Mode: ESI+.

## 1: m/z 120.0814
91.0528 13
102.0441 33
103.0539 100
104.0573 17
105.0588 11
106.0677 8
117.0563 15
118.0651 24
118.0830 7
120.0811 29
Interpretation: Ion formula probably C8H10N+. A better scan would help confirm this. (p = 0.87). It comes off at 32 s.
Peaks:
- 91.0528 C7H7+ loss of CH3N
- 103.0539 C8H7+ loss of NH3
- 120.0811 C8H10N+ (precursor)

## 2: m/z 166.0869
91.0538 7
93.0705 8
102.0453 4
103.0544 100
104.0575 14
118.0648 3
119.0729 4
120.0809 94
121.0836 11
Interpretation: Tentatively Phenylalanine, NC(Cc1ccccc1)C(=O)O (C9H11NO2, [M+H]+). (p = 0.66). It comes off at 34 s.
Structure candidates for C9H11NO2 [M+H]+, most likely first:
- Phenylalanine, NC(Cc1ccccc1)C(=O)O (66%)
- none of these (34%)
Peaks:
- 91.0538 C7H7+ loss of C2H5NO2
- 93.0705 C7H9+ loss of C2H3NO2
- 103.0544 C8H7+ loss of CH5NO2
- 120.0809 C8H10N+ loss of CH2O2

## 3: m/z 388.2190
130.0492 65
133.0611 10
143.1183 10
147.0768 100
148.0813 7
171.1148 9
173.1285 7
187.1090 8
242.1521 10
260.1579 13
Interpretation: Ion formula probably C16H30N5O6+. (p = 0.54). It comes off at 35 s.
Structure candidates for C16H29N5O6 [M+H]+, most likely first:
- Gln-Ile-Gln, CCC(C)C(NC(=O)C(N)CCC(N)=O)C(=O)NC(CCC(N)=O)C(=O)O (16%)
- Gln-Leu-Gln, CC(C)CC(NC(=O)C(N)CCC(N)=O)C(=O)NC(CCC(N)=O)C(=O)O (9%)
- none of these (75%)
Peaks:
- 130.0492 C5H8NO3+
- 133.0611 C4H9N2O3+
- 143.1183 C7H15N2O+
- 147.0768 C5H11N2O3+
- 173.1285 C8H17N2O2+
- 187.1090 C8H15N2O3+

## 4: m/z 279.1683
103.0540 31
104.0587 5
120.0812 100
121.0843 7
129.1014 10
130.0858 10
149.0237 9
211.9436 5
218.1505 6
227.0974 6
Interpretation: [M+H]+ of C15H22N2O3; a weak lead is Phenylalanylisoleucine, CCC(C)C(NC(=O)C(N)Cc1ccccc1)C(=O)O or something close to it. (p = 0.56). It comes off at 37 s.
Peaks:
- 103.0540 C8H7+ loss of C7H16N2O3
- 120.0812 C8H10N+ loss of C7H13NO3
- 129.1014 C6H13N2O+ loss of C9H10O2
- 130.0858 C6H12NO2+ loss of C9H11NO
- 149.0237 C8H5O3+ loss of C7H18N2

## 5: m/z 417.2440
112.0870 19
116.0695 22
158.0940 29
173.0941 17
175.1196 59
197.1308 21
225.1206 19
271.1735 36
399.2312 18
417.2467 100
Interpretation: Ion C17H33N6O6+, likely [M+H]+ of C17H32N6O6; structure open. A better scan would help confirm this. (p = 0.88). It comes off at 48 s.
Peaks:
- 112.0870 C5H10N3+
- 175.1196 C6H15N4O2+
- 225.1206 C6H17N4O5+ loss of C11H16N2O
- 271.1735 C7H23N6O5+ loss of C10H10O
- 417.2467 C17H33N6O6+ (precursor)

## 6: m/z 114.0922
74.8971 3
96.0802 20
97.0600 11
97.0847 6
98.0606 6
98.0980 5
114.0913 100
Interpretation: Ion C6H12NO+, likely [M+H]+ of C6H11NO; structure open. (p = 0.82). It comes off at 63 s.
Peaks:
- 96.0802 C6H10N+ loss of H2O
- 98.0606 C5H8NO+ loss of CH4
- 114.0913 C6H12NO+ (precursor)

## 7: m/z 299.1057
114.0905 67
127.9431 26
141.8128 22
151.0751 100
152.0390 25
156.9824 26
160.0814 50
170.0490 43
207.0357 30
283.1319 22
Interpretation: No confident match or formula. It comes off at 70 s.

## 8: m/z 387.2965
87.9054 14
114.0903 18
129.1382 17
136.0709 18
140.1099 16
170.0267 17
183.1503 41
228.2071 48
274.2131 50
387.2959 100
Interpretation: Candidate ion formulas, none certain: C19H39N4O4+ 0.11. Small ions: 129.1382 C7H17N2+. It comes off at 71 s.

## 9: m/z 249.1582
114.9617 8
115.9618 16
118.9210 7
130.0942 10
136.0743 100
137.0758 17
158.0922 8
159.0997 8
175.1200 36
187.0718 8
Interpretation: Ion formula probably C12H22N2NaO2+. Another ion of the same compound would help confirm this. (p = 0.82). It comes off at 75 s.
Peaks:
- 175.1200 C9H16N2Na+ loss of C3H6O2

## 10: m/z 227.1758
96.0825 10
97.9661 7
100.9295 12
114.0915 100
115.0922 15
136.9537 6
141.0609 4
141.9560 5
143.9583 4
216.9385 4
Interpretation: Ion formula probably C12H23N2O2+. (p = 0.54). It comes off at 86 s.
Peaks:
- 96.0825 C6H10N+ loss of C6H13NO2
- 114.0915 C6H12NO+ loss of C6H11NO

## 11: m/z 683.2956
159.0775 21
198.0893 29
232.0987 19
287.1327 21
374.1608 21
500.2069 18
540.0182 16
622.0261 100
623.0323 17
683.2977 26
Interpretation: No confident match or formula. It comes off at 124 s.

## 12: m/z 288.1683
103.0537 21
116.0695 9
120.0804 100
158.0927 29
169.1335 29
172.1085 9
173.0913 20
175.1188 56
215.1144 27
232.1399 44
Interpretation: Small ions: 116.0695 C5H10NO2+. It comes off at 136 s.

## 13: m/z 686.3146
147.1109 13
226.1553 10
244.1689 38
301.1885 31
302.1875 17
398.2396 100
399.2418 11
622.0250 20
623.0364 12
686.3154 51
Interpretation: Ion C29H48N7O10S+, likely [M+H]+ of C29H47N7O10S; structure open. A better scan would help confirm this. (p = 0.79). It comes off at 136 s.
Structure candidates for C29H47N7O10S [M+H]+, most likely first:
- CSCCC(NC(C)=O)C(=O)NC(CC(=O)O)C(=O)N1CCCC1C(=O)NCC(=O)N1CCCC1C(=O)NC(CCCCN)C(=O)O (in silico) (15%)
- none of these (85%)
Peaks:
- 226.1553 C11H20N3O2+
- 244.1689 C16H22NO+
- 301.1885 C13H25N4O4+
- 686.3154 C29H48N7O10S+ (precursor)

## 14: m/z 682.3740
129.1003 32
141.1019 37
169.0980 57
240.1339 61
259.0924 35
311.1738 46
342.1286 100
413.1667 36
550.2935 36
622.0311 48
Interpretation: No confident match or formula. It comes off at 141 s.

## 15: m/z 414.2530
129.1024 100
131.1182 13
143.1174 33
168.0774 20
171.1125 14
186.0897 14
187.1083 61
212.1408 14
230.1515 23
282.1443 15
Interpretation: Unknown. It comes off at 141 s.

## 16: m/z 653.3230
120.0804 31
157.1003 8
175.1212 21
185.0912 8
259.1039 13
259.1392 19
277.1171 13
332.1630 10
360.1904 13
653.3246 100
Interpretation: Candidate ion formulas, none certain: C39H45N2O7+ 0.16. It comes off at 142 s.

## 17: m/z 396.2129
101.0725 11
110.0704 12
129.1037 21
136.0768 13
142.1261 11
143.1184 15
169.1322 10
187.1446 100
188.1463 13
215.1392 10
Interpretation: Ion formula probably C19H30N3O6+. (p = 0.54). It comes off at 142 s.
Structure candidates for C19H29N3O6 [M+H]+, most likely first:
- Thr-Ile-Tyr, CCC(C)C(NC(=O)C(N)C(C)O)C(=O)NC(Cc1ccc(O)cc1)C(=O)O (15%)
- Thr-Leu-Tyr, CC(C)CC(NC(=O)C(N)C(C)O)C(=O)NC(Cc1ccc(O)cc1)C(=O)O (8%)
- none of these (77%)
Peaks:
- 101.0725 C4H9N2O+
- 110.0704 C5H8N3+
- 129.1037 C6H13N2O+
- 136.0768 C8H10NO+
- 143.1184 C7H15N2O+
- 169.1322 C9H17N2O+
- 187.1446 C9H19N2O2+
- 215.1392 C10H19N2O3+ loss of C9H11NO3

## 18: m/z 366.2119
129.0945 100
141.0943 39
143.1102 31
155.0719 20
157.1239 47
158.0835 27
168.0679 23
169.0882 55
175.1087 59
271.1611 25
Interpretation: Ion formula probably C14H33NNaO8+. Another ion of the same compound would help confirm this. Some main peaks are unassigned, so the spectrum may be mixed. It comes off at 145 s.

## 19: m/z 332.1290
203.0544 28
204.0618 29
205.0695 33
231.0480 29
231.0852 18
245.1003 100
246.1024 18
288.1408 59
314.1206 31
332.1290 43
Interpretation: Candidate ion formulas, none certain: C18H22NO3S+ 0.13. Mass differences fit H2O to 314.1206, CO2 to 288.1408. It comes off at 154 s.

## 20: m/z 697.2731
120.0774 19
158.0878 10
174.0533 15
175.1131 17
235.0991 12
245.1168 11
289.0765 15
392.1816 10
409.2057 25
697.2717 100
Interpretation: Unassigned. It comes off at 158 s.

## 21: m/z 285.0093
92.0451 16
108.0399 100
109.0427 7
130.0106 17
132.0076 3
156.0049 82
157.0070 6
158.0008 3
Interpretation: Candidate ion formulas, none certain: C9H9N4O3S2+ 0.09. It comes off at 165 s.

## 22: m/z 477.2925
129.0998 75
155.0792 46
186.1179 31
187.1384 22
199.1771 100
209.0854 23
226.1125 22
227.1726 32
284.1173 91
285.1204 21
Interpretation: Unassigned. It comes off at 167 s.

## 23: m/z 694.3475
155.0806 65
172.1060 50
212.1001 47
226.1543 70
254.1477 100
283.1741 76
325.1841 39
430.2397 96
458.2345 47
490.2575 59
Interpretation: Ion C35H48N7O8+, likely [M+H]+ of C35H47N7O8; structure open. (p = 0.89). It comes off at 172 s.
Structure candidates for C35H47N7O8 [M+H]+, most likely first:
- CC(NC(=O)C(NC(=O)CNC(=O)C1CCCN1C(=O)CNC(=O)C(N)Cc1ccccc1)C(C)C)C(=O)NC(Cc1ccccc1)C(=O)O (in silico) (22%)
- none of these (78%)
Peaks:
- 226.1543 C11H20N3O2+

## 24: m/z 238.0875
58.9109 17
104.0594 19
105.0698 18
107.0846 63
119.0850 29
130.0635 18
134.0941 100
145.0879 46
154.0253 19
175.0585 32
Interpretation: Composition C12H16NO2S+; not identified further. A better scan would help confirm this. Some main peaks are unassigned, so the spectrum may be mixed. It comes off at 173 s.

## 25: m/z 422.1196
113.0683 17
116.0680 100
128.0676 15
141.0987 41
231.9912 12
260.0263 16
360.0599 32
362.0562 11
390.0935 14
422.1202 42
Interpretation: Mass differences fit CH4O to 390.0935. It comes off at 177 s.

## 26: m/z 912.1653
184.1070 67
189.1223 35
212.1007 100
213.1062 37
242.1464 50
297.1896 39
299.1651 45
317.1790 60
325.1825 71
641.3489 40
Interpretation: Tentatively 3-Hydroxy-3-methylglutaryl-CoA, CC(O)(CC(=O)O)CC(=O)SCCNC(=O)CCNC(=O)C(O)C(C)(C)COP(=O)(O)OP(=O)(O)OCC1OC(n2cnc3c(N)ncnc32)C(O)C1OP(=O)(O)O (C27H44N7O20P3S, [M+H]+). (p = 0.58). It comes off at 178 s.
Structure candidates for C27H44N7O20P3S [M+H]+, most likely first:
- 3-Hydroxy-3-methylglutaryl-CoA, CC(O)(CC(=O)O)CC(=O)SCCNC(=O)CCNC(=O)C(O)C(C)(C)COP(=O)(O)OP(=O)(O)OCC1OC(n2cnc3c(N)ncnc32)C(O)C1OP(=O)(O)O (58%)
- none of these (42%)

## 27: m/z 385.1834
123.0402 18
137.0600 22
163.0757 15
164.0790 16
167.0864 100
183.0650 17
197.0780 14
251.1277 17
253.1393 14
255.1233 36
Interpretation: [M+H]+ of C19H28O8; probably Artesunate, CC1CCC2C(C)C(OC(=O)CCC(=O)O)OC3OC4(C)CCC1C32OO4 or a near isomer. A better scan would help confirm this. (p = 0.76). It comes off at 184 s.
Structure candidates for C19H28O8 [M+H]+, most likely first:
- Artesunate, CC1CCC2C(C)C(OC(=O)CCC(=O)O)OC3OC4(C)CCC1C32OO4 (28%)
- CC1CCC2C(C)C(C(=O)OCCC(=O)O)OC3OC4(C)CCC1C32OO4 (13%)
- CC1C(OC(=O)CCC(=O)O)OC2OC3(C)CCC4(OO3)C(C)CCC1C24 (6%)
- none of these (53%)
Peaks:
- 137.0600 C8H9O2+
- 163.0757 C10H11O2+
- 167.0864 C13H11+
- 183.0650 C9H11O4+
- 251.1277 C14H19O4+ loss of C5H10O4
- 255.1233 C13H19O5+ loss of C6H10O3

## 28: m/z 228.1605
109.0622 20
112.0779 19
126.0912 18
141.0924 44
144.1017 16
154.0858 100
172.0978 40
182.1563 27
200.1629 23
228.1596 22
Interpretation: Ion C12H22NO3+, likely [M+H]+ of C12H21NO3; structure open. (p = 0.82). It comes off at 211 s.
Peaks:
- 126.0912 C7H12NO+ loss of C5H10O2
- 141.0924 C8H13O2+ loss of C4H9NO
- 144.1017 C7H14NO2+ loss of C5H8O
- 154.0858 C8H12NO2+ loss of C4H10O
- 172.0978 C8H14NO3+ loss of C4H8
- 200.1629 C11H22NO2+ loss of CO
- 228.1596 C12H22NO3+ (precursor)

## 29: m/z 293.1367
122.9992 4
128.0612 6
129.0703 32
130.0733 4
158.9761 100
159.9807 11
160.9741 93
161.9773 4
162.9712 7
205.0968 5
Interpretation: Ion formula probably C14H22NaO5+. Another ion of the same compound would help confirm this. Some main peaks are unassigned, so the spectrum may be mixed. It comes off at 217 s.

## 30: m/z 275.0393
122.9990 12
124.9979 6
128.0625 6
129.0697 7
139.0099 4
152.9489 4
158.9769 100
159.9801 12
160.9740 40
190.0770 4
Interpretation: Ion formula probably C16H13Cl2+. (p = 0.65). It comes off at 218 s.
Peaks:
- 122.9990 C7H4Cl+ loss of C9H9Cl
- 129.0697 C10H9+ loss of C6H4Cl2
- 158.9769 C7H5Cl2+ loss of C9H8

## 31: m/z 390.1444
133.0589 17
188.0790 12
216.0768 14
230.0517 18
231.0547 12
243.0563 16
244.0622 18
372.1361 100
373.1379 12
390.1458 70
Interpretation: Mass differences fit H2O to 372.1361. It comes off at 227 s.

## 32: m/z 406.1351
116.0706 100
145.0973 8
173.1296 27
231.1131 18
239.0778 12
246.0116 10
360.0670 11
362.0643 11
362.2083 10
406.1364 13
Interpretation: Candidate ion formulas, none certain: C20H25ClN3O2S+ 0.09. Small ions: 116.0706 C5H10NO2+. It comes off at 231 s.

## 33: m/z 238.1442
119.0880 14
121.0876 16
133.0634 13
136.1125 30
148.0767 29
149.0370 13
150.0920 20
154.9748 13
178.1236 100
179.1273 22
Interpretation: Ion formula probably C13H20NO3+. (p = 0.76). It comes off at 234 s.
Peaks:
- 121.0876 C5H13O3+ loss of C8H7N
- 133.0634 C9H9O+ loss of C4H11NO2
- 136.1125 C9H14N+ loss of C4H6O3
- 148.0767 C9H10NO+ loss of C4H10O2
- 150.0920 C9H12NO+ loss of C4H8O2
- 178.1236 C11H16NO+ loss of C2H4O2

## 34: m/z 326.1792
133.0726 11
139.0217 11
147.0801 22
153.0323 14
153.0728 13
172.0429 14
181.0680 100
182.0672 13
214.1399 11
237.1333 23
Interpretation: Ion formula probably C17H28NO3S+. A better scan would help confirm this. (p = 0.72). It comes off at 236 s.
Peaks:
- 139.0217 C7H7OS+ loss of C10H21NO2
- 147.0801 C10H11O+ loss of C7H17NO2S
- 153.0728 C9H13S+ loss of C8H15NO3
- 172.0429 C7H10NO2S+ loss of C10H18O
- 181.0680 C10H13OS+ loss of C7H15NO2
- 237.1333 C14H21OS+ loss of C3H7NO2

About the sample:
Sample origin: Homo sapiens
Mass spectrometer: maXis
Preparation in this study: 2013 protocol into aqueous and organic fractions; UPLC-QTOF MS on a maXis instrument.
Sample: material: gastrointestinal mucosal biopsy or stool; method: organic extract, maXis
Dataset: Human dataset
